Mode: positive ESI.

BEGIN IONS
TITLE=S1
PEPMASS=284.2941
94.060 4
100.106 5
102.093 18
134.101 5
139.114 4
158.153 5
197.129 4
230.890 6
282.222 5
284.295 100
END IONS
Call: Ion formula probably C18H38NO+. Eluted at 524 s.

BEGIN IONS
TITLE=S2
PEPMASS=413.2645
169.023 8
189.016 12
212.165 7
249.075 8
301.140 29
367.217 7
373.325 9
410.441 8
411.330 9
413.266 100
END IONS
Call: Composition C24H38NaO4+; not identified further. This scan alone may not settle the call. Eluted at 559 s.

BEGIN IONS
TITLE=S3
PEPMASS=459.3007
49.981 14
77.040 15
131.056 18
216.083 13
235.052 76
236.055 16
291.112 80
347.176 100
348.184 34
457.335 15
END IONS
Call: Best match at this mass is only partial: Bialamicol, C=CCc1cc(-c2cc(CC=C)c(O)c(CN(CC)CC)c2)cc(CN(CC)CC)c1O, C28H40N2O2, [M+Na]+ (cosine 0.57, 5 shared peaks). Eluted at 566 s.

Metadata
MS platform: maXis
Study design: A mixture of 137 standards at equimolar concentration was serially diluted 1:10 from 10 uM to 100 pM to build a calibration curve. Each sample was injected three times in positive mode, with blanks and solvent washes between runs.
Dose: 1nM
Run type: standard
Method: maXis, positive mode
Material: 137 standards mixture
Study: 137 Standards maXis No Background Positive
Keywords: 137 Standards, Calibration Curve
Repository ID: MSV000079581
